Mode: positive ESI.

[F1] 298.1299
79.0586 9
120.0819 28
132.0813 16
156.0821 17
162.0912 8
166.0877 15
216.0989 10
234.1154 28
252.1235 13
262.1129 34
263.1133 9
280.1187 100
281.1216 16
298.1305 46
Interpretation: Tentative composition C14H20NO6+. (p = 0.81). Retention 1.4 min.
Peaks: 298.1305 = C14H20NO6+ precursor; 280.1187 = C14H18NO5+; 252.1235 = C13H18NO4+; 162.0912 = C10H12NO+; 132.0813 = C9H10N+

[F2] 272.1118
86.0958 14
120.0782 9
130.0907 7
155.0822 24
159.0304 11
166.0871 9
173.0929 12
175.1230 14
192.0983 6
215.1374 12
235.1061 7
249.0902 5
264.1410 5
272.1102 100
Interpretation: Tentative composition C10H19NNaO6+. This ion alone may not settle the call. Retention 1.4 min.

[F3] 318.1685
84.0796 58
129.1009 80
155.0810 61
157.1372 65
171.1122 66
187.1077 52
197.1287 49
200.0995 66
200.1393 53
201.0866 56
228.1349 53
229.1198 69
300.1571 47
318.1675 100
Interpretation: Ion C13H24N3O6+, likely [M+H]+ of C13H23N3O6; structure open. A better scan would help confirm this. (p = 0.89). Retention 1.4 min.
Peaks: 318.1675 = C13H24N3O6+ precursor; 300.1571 = C13H22N3O5+; 229.1198 = C13H15N3O+•; 228.1349 = C10H18N3O3+; 201.0866 = C8H13N2O4+; 200.1393 = C9H18N3O2+; 197.1287 = C10H17N2O2+; 187.1077 = C8H15N2O3+; 171.1122 = C8H15N2O2+; 155.0810 = C7H11N2O2+

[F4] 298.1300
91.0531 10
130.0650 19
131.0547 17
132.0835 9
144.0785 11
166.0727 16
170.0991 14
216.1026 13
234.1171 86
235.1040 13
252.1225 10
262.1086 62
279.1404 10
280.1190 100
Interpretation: Tentative composition C14H20NO6+. (p = 0.80). Retention 1.4 min.
Peaks: 280.1190 = C14H18NO5+; 262.1086 = C14H16NO4+; 252.1225 = C13H18NO4+; 216.1026 = C13H14NO2+; 130.0650 = C9H8N+

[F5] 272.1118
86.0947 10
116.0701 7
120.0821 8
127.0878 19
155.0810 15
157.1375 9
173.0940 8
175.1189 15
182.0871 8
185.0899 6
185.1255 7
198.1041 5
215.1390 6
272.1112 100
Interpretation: Tentative composition C10H19NNaO6+. This ion alone may not settle the call. Retention 1.4 min.

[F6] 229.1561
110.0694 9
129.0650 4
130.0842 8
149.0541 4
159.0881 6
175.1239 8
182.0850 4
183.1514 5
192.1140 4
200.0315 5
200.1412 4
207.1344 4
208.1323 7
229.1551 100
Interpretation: Tentative composition C11H21N2O3+. A better scan would help confirm this. Retention 1.4 min.

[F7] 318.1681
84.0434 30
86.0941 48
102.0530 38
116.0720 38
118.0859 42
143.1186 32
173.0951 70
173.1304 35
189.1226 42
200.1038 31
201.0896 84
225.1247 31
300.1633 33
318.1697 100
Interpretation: Fragments with one fitting formula: 143.1186 C7H15N2O+, 118.0859 C5H12NO2+. Retention 1.4 min.

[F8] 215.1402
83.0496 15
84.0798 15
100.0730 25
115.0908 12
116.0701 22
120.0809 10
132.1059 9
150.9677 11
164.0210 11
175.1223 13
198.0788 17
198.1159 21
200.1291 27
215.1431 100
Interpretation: Fragments with one fitting formula: 116.0701 C5H10NO2+, 83.0496 C5H7O+. Retention 1.4 min.

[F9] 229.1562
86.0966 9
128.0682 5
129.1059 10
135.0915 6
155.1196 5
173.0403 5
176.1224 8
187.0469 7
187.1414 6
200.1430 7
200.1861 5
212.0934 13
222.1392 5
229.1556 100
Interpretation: Tentative composition C11H21N2O3+. A better scan would help confirm this. Retention 1.5 min.

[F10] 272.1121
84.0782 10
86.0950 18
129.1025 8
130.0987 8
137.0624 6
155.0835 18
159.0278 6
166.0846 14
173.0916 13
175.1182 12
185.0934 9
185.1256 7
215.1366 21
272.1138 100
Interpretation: Fragments with one fitting formula: 129.1025 C6H13N2O+. Retention 1.5 min.

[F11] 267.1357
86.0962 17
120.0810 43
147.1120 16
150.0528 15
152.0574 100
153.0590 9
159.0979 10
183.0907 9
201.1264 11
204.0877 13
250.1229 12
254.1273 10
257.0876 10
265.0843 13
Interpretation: Tentative composition C13H19N2O4+. A better scan would help confirm this. (p = 0.72). Retention 1.5 min.
Peaks: 183.0907 = C12H11N2+; 152.0574 = C7H8N2O2+•; 147.1120 = C6H15N2O2+; 120.0810 = C8H10N+; 86.0962 = C5H12N+

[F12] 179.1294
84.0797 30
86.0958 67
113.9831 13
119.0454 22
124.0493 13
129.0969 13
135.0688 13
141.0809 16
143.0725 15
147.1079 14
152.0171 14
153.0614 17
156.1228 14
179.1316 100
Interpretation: Fragments with one fitting formula: 86.0958 C5H12N+. Often a marker: 86.0958 (leucine or isoleucine immonium); isomers are possible. Retention 1.5 min.

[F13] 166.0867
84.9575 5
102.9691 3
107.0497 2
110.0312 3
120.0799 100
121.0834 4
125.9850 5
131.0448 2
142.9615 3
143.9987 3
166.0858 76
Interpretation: Likely Phenylalanine, NC(Cc1ccccc1)C(=O)O (C9H11NO2, [M+H]+). Likely class: Carboxylic acids and derivatives. A better scan would help confirm this. (p = 0.85). Retention 1.5 min.
Peaks: 166.0858 = C9H12NO2+ precursor; 120.0799 = C8H10N+ phenylalanine immonium
Chance of each structure for C9H11NO2 [M+H]+: Phenylalanine, NC(Cc1ccccc1)C(=O)O: 85%; not listed: 15%

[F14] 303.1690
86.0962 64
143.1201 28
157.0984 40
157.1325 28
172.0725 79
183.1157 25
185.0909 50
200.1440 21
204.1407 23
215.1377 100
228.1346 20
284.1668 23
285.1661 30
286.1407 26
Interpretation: [M+Na]+ of C15H24N2O3; best candidate, uncertain: Mefexamide, CCN(CC)CCNC(=O)COc1ccc(OC)cc1. (p = 0.56). Retention 1.5 min.
Peaks: 286.1407 = C15H21NNaO3+; 228.1346 = C13H19NNaO+; 200.1440 = C14H18N+; 185.0909 = C8H13N2O3+; 183.1157 = C14H15+; 172.0725 = C9H11NNaO+; 157.1325 = C8H17N2O+; 86.0962 = C5H12N+
Chance of each structure for C15H24N2O3 [M+Na]+: Mefexamide, CCN(CC)CCNC(=O)COc1ccc(OC)cc1: 56%; not listed: 44%

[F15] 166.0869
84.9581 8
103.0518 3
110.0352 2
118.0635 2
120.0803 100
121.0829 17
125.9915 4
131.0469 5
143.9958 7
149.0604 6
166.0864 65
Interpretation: Likely Phenylalanine, NC(Cc1ccccc1)C(=O)O (C9H11NO2, [M+H]+). Likely class: Carboxylic acids and derivatives. A better scan would help confirm this. (p = 0.83). Retention 1.5 min.
Peaks: 166.0864 = C9H12NO2+ precursor; 149.0604 = C9H9O2+; 120.0803 = C8H10N+ phenylalanine immonium
Chance of each structure for C9H11NO2 [M+H]+: Phenylalanine, NC(Cc1ccccc1)C(=O)O: 83%; not listed: 17%

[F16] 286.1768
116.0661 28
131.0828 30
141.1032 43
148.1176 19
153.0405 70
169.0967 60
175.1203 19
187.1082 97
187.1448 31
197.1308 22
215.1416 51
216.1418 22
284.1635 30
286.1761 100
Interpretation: Tentative composition C13H24N3O4+. A better scan would help confirm this. Retention 1.5 min.

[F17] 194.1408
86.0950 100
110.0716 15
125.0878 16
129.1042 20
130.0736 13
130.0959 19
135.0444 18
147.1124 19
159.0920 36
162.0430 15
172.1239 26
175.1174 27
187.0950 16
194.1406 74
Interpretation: No annotation. Retention 1.5 min.

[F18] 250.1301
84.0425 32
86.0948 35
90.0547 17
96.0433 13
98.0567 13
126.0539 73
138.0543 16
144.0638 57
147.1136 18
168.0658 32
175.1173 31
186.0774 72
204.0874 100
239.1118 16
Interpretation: The ion is C10H20NO6+. A better scan would help confirm this. Retention 1.5 min.

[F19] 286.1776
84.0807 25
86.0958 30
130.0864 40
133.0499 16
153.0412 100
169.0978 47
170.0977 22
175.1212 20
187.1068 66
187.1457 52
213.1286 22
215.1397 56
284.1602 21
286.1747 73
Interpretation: Tentative composition C13H24N3O4+. A better scan would help confirm this. (p = 0.66). Retention 1.5 min.
Peaks: 286.1747 = C13H24N3O4+ precursor; 215.1397 = C10H19N2O3+; 187.1068 = C8H15N2O3+; 169.0978 = C8H13N2O2+; 153.0412 = C7H7NO3+•; 133.0499 = C5H9O4+; 130.0864 = C6H12NO2+; 86.0958 = C5H12N+; 84.0807 = C5H10N+
Chance of each structure for C13H23N3O4 [M+H]+: Ala-Pro-Val, CC(N)C(=O)N1CCCC1C(=O)NC(C(=O)O)C(C)C: 41%; not listed: 59%

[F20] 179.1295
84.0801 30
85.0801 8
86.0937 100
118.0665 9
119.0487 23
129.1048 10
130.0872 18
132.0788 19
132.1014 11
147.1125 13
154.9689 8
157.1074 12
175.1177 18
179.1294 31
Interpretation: Fragments with one fitting formula: 84.0801 C5H10N+. Often a marker: 84.0801 (lysine or pipecolate immonium); isomers are possible. Retention 1.5 min.

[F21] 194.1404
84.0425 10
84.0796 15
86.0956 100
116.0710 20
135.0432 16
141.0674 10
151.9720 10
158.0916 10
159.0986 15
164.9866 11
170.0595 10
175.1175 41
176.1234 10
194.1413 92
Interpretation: Fragments with one fitting formula: 86.0956 C5H12N+. Often a marker: 86.0956 (leucine or isoleucine immonium); isomers are possible. Retention 1.5 min.

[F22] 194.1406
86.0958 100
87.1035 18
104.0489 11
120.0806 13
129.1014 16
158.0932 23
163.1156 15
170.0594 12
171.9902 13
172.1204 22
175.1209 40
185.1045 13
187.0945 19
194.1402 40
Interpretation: Fragments with one fitting formula: 120.0806 C8H10N+, 86.0958 C5H12N+. Often a marker: 86.0958 (leucine or isoleucine immonium); isomers are possible. Retention 1.6 min.

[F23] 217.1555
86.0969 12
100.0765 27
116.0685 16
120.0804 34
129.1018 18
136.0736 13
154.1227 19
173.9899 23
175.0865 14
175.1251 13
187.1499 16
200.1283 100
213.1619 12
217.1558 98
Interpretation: Ion C10H21N2O3+, likely [M+H]+ of C10H20N2O3; structure open. (p = 0.80). Retention 1.6 min.
Peaks: 217.1558 = C10H21N2O3+ precursor; 200.1283 = C10H18NO3+; 154.1227 = C9H16NO+; 129.1018 = C6H13N2O+; 120.0804 = C8H10N+; 100.0765 = C5H10NO+; 86.0969 = C5H12N+

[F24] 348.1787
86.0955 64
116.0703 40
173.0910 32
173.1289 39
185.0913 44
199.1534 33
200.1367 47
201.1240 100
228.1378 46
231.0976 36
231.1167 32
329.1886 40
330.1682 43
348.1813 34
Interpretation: Ion C14H26N3O7+, likely [M+H]+ of C14H25N3O7; structure open. Likely class: Polypeptides. A better scan would help confirm this. (p = 0.88). Retention 1.6 min.
Peaks: 231.0976 = C9H15N2O5+; 201.1240 = C9H17N2O3+; 185.0913 = C8H13N2O3+; 173.1289 = C8H17N2O2+; 173.0910 = C7H13N2O3+; 116.0703 = C5H10NO2+; 86.0955 = C5H12N+

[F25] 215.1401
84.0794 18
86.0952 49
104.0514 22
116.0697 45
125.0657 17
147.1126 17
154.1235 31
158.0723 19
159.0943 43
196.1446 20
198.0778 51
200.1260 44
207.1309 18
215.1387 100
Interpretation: The ion is C10H19N2O3+. A better scan would help confirm this. Much of the strong signal is not assigned to this ion. Retention 1.6 min.

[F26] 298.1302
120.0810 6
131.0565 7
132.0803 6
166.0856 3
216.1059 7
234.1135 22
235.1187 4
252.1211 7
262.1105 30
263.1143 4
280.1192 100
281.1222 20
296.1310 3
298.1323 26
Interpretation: Ion C14H20NO6+, likely [M+H]+ of C14H19NO6; structure open. A better scan would help confirm this. (p = 0.86). Retention 1.6 min.
Peaks: 280.1192 = C14H18NO5+; 234.1135 = C13H16NO3+; 132.0803 = C9H10N+; 120.0810 = C8H10N+

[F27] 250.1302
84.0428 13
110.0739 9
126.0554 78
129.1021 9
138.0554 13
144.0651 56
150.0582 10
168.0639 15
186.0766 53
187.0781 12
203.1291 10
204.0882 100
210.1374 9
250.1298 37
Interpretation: Ion C10H20NO6+, likely [M+H]+ of C10H19NO6; structure open. A better scan would help confirm this. (p = 0.76). Retention 1.6 min.
Peaks: 250.1298 = C10H20NO6+ precursor; 186.0766 = C8H12NO4+; 144.0651 = C6H10NO3+; 138.0554 = C7H8NO2+; 126.0554 = C6H8NO2+
Chance of each structure for C10H19NO6 [M+H]+: COC1OC(CO)C(O)C(OC)C1NC(C)=O: 15%; CCOC1OC(CO)C(O)C(O)C1NC(C)=O: 9%; not listed: 76%

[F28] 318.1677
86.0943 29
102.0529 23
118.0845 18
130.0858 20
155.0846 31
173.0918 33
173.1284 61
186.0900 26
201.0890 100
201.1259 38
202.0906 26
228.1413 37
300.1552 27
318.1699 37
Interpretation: Ion C13H24N3O6+, likely [M+H]+ of C13H23N3O6; structure open. A better scan would help confirm this. (p = 0.93). Retention 1.6 min.
Peaks: 300.1552 = C13H22N3O5+; 201.1259 = C12H15N3+•; 201.0890 = C11H11N3O+•; 173.1284 = C8H17N2O2+; 173.0918 = C7H13N2O3+; 155.0846 = C12H11+; 130.0858 = C6H12NO2+

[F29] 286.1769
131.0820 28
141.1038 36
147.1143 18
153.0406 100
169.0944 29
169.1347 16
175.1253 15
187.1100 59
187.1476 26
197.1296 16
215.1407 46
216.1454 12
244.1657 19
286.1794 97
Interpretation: Precursor loses C2H2O to 244.1657. Retention 1.6 min.

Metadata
Organism or sample type: Mus musculus
Instrument: maXis
Preparation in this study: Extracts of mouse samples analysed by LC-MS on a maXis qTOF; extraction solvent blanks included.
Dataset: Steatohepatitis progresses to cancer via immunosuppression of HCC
